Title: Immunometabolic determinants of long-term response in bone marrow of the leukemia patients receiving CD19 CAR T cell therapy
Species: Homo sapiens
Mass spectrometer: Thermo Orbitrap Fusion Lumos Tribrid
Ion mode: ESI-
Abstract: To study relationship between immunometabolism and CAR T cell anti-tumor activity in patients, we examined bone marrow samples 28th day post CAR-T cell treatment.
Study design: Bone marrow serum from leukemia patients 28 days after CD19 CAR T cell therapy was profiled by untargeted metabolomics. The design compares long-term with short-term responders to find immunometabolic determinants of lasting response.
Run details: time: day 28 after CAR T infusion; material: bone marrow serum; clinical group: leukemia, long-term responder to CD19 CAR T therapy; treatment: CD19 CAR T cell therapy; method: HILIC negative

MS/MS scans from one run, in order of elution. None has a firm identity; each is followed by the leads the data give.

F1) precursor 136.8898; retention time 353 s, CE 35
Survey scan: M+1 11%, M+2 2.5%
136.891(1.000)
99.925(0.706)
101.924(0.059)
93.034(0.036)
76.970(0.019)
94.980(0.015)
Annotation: Reads as inorganic or metal-containing ion.

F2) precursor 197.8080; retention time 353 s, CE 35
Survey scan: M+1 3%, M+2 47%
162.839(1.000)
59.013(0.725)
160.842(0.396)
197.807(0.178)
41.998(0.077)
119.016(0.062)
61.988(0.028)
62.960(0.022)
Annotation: Reads as inorganic or metal-containing ion.

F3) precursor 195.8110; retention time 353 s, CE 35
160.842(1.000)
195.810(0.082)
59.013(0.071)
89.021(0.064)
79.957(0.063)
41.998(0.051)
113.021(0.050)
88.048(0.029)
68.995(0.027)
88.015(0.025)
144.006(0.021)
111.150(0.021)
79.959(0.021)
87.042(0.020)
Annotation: Reads as inorganic or metal-containing ion. A better scan would help confirm this.

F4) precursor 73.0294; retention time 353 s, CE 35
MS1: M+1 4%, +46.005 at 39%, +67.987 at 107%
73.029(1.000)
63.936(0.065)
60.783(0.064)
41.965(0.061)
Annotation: The ion is C3H5O2-. A better scan would help confirm this.

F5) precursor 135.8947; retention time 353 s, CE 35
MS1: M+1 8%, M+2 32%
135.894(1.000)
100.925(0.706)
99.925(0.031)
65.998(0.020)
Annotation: Reads as inorganic or metal-containing ion.

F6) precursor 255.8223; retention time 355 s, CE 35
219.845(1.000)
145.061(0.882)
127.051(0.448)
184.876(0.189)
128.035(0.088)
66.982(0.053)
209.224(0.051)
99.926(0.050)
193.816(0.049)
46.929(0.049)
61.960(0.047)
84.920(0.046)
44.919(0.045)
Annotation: Reads as inorganic or metal-containing ion. A better scan would help confirm this. The spectrum may be mixed.

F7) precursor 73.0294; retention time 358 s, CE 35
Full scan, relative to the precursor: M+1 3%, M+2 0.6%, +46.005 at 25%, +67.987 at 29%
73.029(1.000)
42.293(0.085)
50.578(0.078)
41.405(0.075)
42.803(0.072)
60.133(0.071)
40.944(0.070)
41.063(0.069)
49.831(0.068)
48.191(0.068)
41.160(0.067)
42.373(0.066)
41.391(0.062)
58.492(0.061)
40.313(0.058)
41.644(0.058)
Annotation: The ion is C3H5O2-. May be an in-source fragment.

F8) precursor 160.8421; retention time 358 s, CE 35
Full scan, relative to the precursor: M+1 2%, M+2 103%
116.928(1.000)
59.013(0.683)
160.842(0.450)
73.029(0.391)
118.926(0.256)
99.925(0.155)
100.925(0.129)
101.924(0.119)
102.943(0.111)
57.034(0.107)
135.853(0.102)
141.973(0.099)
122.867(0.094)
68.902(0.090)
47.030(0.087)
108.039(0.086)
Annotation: Unassigned.

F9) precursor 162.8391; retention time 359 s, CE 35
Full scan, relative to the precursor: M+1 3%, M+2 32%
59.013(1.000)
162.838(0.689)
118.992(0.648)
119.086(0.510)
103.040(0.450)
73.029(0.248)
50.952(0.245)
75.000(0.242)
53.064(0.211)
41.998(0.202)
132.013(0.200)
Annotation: No confident match or formula.

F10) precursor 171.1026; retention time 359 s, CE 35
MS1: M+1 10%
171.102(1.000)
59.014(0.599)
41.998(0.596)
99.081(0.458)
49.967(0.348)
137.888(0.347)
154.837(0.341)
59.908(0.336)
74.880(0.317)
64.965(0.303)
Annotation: C9H15O3-; most likely C9H16O3 as [M-H]-. No structure assigned. Some main peaks are unassigned, so the spectrum may be mixed.

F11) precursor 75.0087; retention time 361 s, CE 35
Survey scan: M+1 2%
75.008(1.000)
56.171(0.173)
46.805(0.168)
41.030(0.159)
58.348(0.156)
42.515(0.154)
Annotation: The ion is C2H3O3-. A better scan would help confirm this.

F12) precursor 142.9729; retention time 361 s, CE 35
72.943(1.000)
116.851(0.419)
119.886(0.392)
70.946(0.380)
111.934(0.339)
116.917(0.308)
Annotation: Reads as inorganic or metal-containing ion.

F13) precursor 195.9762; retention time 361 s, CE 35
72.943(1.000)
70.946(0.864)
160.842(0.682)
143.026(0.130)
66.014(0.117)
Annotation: Reads as inorganic or metal-containing ion. The spectrum may be mixed.

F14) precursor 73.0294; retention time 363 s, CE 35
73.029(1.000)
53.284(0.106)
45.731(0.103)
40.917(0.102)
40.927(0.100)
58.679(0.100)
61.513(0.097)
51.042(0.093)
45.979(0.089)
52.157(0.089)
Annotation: Tentative composition C3H5O2-. The spectrum may be mixed.

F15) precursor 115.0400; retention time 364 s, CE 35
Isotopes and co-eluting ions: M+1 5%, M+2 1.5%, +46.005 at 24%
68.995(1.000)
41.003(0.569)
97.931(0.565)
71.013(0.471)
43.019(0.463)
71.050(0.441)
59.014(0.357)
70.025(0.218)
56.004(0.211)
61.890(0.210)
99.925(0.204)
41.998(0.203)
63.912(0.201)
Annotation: The ion is C5H7O3-. Some main peaks are unassigned, so the spectrum may be mixed.

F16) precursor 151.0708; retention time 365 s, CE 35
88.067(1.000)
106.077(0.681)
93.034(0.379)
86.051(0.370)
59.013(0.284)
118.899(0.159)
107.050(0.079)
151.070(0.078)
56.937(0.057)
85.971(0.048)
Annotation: By mass alone: 59.013 C2H3O2-.

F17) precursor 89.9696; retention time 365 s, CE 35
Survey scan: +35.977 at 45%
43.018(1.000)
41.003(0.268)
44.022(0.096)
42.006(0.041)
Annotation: Unassigned.

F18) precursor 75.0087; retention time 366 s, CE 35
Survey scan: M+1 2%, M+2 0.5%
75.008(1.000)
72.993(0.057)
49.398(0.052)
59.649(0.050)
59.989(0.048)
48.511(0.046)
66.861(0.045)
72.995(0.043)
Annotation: C2H3O3-; most likely C2H4O3 as [M-H]-. No structure assigned.

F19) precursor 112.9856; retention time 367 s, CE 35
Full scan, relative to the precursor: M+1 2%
68.995(1.000) CF3- (CO2 lost)
40.019(0.035)
41.003(0.027)
Annotation: [M-H]- of C2HF3O2; a weak lead is Trifluoroacetic acid, O=C(O)C(F)(F)F or something close to it.
Chance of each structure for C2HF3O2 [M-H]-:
- Trifluoroacetic acid, O=C(O)C(F)(F)F, p=49%
- none of these, p=51%

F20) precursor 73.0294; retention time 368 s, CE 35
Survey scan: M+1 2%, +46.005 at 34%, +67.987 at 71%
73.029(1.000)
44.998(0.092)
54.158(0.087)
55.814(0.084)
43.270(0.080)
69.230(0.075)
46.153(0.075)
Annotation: Tentative composition C3H5O2-. A better scan would help confirm this.

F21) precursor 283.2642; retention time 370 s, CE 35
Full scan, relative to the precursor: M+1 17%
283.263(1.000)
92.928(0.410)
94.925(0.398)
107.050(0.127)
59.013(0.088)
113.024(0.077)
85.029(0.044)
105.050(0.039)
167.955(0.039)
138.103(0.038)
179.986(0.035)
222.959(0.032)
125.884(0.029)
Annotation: C18H35O2-; most likely C18H36O2 as [M-H]-. No structure assigned.

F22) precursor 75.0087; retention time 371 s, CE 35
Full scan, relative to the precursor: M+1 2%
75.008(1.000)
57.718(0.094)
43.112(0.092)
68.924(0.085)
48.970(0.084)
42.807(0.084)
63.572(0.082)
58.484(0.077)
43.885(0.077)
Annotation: The ion is C2H3O3-. A better scan would help confirm this.

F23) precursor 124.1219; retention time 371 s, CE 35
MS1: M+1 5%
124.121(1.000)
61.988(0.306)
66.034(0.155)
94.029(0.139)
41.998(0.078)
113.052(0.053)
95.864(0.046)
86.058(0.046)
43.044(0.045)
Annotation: Unassigned.

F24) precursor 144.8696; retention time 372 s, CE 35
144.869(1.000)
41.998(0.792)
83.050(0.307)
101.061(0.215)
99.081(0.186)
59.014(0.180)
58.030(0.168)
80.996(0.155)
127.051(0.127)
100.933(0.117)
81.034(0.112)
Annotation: Unknown.

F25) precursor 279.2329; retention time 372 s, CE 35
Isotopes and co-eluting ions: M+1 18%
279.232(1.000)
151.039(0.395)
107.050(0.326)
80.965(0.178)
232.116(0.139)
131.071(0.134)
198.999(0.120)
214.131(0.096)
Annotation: Tentative composition C18H31O2-.
